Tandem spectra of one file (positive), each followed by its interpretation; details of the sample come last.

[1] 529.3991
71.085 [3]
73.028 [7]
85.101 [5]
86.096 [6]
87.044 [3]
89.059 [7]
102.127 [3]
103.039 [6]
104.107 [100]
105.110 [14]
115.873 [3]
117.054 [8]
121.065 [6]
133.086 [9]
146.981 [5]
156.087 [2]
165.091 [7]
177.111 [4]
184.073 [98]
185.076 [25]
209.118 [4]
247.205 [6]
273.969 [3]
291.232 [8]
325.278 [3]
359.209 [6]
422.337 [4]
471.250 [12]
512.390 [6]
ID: Small ions: 133.086 C6H13O3+, 121.065 C8H9O+, 117.054 C5H9O3+, 104.107 C5H14NO+, 103.039 C4H7O3+, 89.059 C4H9O2+, 86.096 C5H12N+, 73.028 C3H5O2+. Often a marker: 104.107 (choline); isomers are possible. Formula candidates: C32H53N2O4+, score 0.10. Eluted at 15.7 min.

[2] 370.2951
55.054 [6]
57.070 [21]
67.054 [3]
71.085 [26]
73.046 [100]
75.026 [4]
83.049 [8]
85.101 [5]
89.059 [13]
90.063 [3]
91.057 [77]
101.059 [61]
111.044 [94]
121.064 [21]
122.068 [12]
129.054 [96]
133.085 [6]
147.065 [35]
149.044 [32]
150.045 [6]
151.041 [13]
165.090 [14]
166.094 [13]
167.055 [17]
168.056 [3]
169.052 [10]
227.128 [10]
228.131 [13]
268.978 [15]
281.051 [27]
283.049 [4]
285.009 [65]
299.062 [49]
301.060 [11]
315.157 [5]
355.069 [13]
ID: Small ions: 149.044 C5H9O5+, 129.054 C6H9O3+, 121.064 C8H9O+, 111.044 C6H7O2+, 101.059 C5H9O2+, 89.059 C4H9O2+, 85.101 C6H13+, 83.049 C5H7O+, 71.085 C5H11+, 57.070 C4H9+, 55.054 C4H7+. Eluted at 15.7 min.

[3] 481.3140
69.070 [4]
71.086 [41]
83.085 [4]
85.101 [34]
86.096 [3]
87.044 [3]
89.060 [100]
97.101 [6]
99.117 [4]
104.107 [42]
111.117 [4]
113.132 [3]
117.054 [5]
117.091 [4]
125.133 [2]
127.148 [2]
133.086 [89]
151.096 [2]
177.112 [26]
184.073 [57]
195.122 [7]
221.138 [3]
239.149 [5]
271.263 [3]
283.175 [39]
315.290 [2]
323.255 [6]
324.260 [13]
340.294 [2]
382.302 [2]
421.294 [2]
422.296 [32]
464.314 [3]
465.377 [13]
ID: Small ions: 133.086 C6H13O3+, 117.054 C5H9O3+, 104.107 C5H14NO+, 97.101 C7H13+, 89.060 C4H9O2+, 85.101 C6H13+, 71.086 C5H11+. Often a marker: 133.086 (polyethylene glycol unit), 104.107 (choline), 89.060 (polyethylene glycol unit); isomers are possible. Eluted at 15.7 min.

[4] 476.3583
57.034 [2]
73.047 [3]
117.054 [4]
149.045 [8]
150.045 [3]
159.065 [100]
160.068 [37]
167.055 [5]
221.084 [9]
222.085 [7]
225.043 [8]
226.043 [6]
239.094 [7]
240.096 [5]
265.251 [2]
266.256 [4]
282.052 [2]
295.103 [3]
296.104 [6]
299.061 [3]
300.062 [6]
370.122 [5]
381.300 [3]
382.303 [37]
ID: Reads as siloxane background ion. A better scan would help confirm this. Estimated probability 0.93. Eluted at 15.7 min.

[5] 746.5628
71.085 [2]
85.101 [3]
87.044 [10] [C4H7O2+]
89.059 [100] [C4H9O2+]
131.070 [4] [C6H11O3+]
133.086 [82] [C6H13O3+]
175.097 [4]
177.112 [22] [C8H17O4+]
184.073 [13] [C9H12O4+•]
221.137 [5] [C10H21O5+]
547.332 [9] [C24H51O13+ (loss of C13H29N)]
657.643 [3]
ID: Best ion formula, uncertain: C37H80NO13+. Likely class: Organooxygen compounds. Estimated probability 0.66. Eluted at 15.7 min.
Chance of each structure for C37H76O13 [M+NH4]+: 16% CCCCCCCCCCCCCOCCOCCOCCOCCOCCOCCOCCOCCOCCOCCOCCOCCO; 6% CCCCCCCCCCCC(C)OCCOCCOCCOCCOCCOCCOCCOCCOCCOCCOCCOCCO (in silico); 78% other

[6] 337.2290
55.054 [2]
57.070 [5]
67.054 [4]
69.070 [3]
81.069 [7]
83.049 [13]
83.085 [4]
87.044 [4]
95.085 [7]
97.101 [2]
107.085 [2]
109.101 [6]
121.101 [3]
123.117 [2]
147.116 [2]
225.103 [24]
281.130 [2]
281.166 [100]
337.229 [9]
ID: Neutral losses: C4H8 to 281.166. Small ions: 109.101 C8H13+, 95.085 C7H11+, 83.049 C5H7O+, 81.069 C6H9+, 57.070 C4H9+. Formula candidates: C20H34O2P+, score 0.19. Eluted at 15.7 min.

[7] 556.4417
71.085 [9] [C5H11+]
73.065 [3]
85.101 [7] [C6H13+]
87.044 [4]
89.060 [100] [C4H9O2+]
100.112 [3]
102.128 [2]
117.091 [3]
131.071 [2]
133.086 [85] [C6H13O3+]
177.112 [23] [C8H17O4+]
221.138 [4] [C10H21O5+]
239.149 [3]
257.248 [4]
283.176 [3]
327.203 [3]
371.228 [21]
539.415 [3]
ID: Tentatively Octaethylene glycol monododecyl ether, CCCCCCCCCCCCOCCOCCOCCOCCOCCOCCOCCOCCO or a related isomer (C28H58O9, [M+NH4]+). Estimated probability 0.52. Eluted at 15.7 min.
Chance of each structure for C28H58O9 [M+NH4]+: 43% Octaethylene glycol monododecyl ether, CCCCCCCCCCCCOCCOCCOCCOCCOCCOCCOCCOCCO; 57% other

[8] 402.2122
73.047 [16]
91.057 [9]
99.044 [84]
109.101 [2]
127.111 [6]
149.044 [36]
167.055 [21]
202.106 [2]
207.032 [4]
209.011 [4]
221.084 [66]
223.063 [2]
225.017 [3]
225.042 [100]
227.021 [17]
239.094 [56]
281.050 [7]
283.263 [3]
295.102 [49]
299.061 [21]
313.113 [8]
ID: Reads as siloxane background ion. Estimated probability 0.95. Eluted at 15.7 min.

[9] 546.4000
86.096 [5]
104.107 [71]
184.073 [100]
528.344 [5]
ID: Small ions: 104.107 C5H14NO+, 86.096 C5H12N+. Often a marker: 104.107 (choline); isomers are possible. Eluted at 15.7 min.

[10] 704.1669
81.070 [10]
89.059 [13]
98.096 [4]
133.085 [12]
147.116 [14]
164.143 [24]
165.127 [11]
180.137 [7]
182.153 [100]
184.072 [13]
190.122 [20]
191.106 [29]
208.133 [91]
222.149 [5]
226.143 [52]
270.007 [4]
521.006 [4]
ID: Small ions: 165.127 C11H17O+, 164.143 C11H18N+, 147.116 C11H15+, 133.085 C6H13O3+, 89.059 C4H9O2+, 81.070 C6H9+. Eluted at 15.7 min.

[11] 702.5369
87.044 [10] [C4H7O2+]
89.059 [100] [C4H9O2+]
131.070 [5] [C6H11O3+]
133.086 [97] [C6H13O3+]
175.097 [4]
177.112 [25] [C8H17O4+]
221.138 [4]
283.176 [2]
503.309 [13]
ID: Best ion formula, uncertain: C35H76NO12+. Estimated probability 0.58. Eluted at 15.7 min.
Chance of each structure for C35H72O12 [M+NH4]+: 41% CCCCCCCCCCCCCOCCOCCOCCOCCOCCOCCOCCOCCOCCOCCOCCO; 59% other

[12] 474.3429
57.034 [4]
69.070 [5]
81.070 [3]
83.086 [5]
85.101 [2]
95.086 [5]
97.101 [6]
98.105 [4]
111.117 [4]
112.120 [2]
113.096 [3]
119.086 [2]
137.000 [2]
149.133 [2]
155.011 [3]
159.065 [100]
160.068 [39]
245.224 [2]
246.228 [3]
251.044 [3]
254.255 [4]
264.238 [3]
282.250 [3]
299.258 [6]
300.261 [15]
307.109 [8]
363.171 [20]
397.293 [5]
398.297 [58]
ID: Best ion formula, uncertain: C25H48NO7+. Eluted at 15.7 min.

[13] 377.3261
57.070 [79] [C4H9+]
69.070 [5] [C5H9+]
71.085 [74] [C5H11+]
81.070 [6] [C6H9+]
83.085 [9] [C6H11+]
85.101 [54] [C6H13+]
87.044 [7] [C4H7O2+]
89.060 [100]
97.101 [5] [C7H13+]
107.085 [5] [C8H11+]
109.101 [8] [C8H13+]
121.101 [5] [C9H13+]
123.117 [5] [C9H15+]
133.086 [55]
149.023 [12]
151.097 [9] [C6H15O4+]
177.112 [5]
195.123 [27] [C8H19O5+ (loss of C13H26)]
267.209 [5]
285.220 [4]
335.183 [21]
377.321 [20] [precursor]
ID: Tentatively 2-[2-[2-(2-tridecoxyethoxy)ethoxy]ethoxy]ethanol, CCCCCCCCCCCCCOCCOCCOCCOCCO or a related isomer (C21H44O5, [M+H]+). Estimated probability 0.57. Eluted at 15.8 min.
Chance of each structure for C21H44O5 [M+H]+: 57% 2-[2-[2-(2-tridecoxyethoxy)ethoxy]ethoxy]ethanol, CCCCCCCCCCCCCOCCOCCOCCOCCO; 43% other

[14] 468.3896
57.070 [3]
71.086 [2]
85.101 [2]
89.060 [100]
104.107 [4]
133.086 [87]
177.112 [24]
184.073 [5]
195.122 [7] [C8H19O5+]
239.148 [6] [C10H23O6+]
283.175 [62] [C12H27O7+ (loss of C12H27N)]
ID: C24H54NO7+; most likely C24H50O7 as [M+NH4]+. No structure assigned. Likely class: Organooxygen compounds. Estimated probability 0.84. Eluted at 15.8 min.
Chance of each structure for C24H50O7 [M+NH4]+: 38% Hexaethylene glycol monododecyl ether, CCCCCCCCCCCCOCCOCCOCCOCCOCCOCCO; 5% CCCCCCCCCCC(C)OCCOCCOCCOCCOCCOCCO (in silico); 57% other

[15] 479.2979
85.101 [5] [C6H13+]
86.096 [4]
89.059 [8]
102.091 [4]
121.100 [4] [C9H13+]
123.117 [7] [C9H15+]
149.044 [9] [C5H9O5+]
151.042 [4]
167.055 [6] [C5H11O6+]
202.107 [8]
222.085 [9]
223.080 [6] [C8H15O7+]
224.084 [5]
226.042 [5]
239.091 [5] [C12H15O5+]
240.096 [7]
283.048 [4]
284.048 [4]
296.105 [4]
302.062 [6]
321.240 [54] [C18H34NaO3+ (loss of C7H10O4)]
337.276 [4]
338.277 [18]
372.122 [4]
419.276 [58] [C23H40NaO5+ (loss of C2H4O2)]
479.298 [100] [precursor]
ID: C25H44NaO7+; most likely C25H44O7 as [M+Na]+. No structure assigned. Another ion of the same compound would help confirm this. Estimated probability 0.88. Eluted at 15.8 min.

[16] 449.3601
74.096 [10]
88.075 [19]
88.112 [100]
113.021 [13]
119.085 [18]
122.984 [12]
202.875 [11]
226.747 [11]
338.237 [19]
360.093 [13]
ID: The ion is C26H50NaO4+. Another ion of the same compound would help confirm this. Much of the strong signal is not assigned to this ion. Eluted at 15.8 min.

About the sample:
Source: Homo sapiens
MS platform: Orbitrap Eclipse
Preparation in this study: NIST SRM 1950 plasma lipid extract, capillary nanoLC, nanoelectrospray, Orbitrap Eclipse; data-dependent MS/MS acquired in Orbitrap or linear ion trap.
Material: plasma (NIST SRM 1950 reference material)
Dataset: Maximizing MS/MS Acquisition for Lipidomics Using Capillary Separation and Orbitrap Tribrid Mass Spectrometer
Keywords: lipidomics, nanoLC, tribrid instrument
Accession: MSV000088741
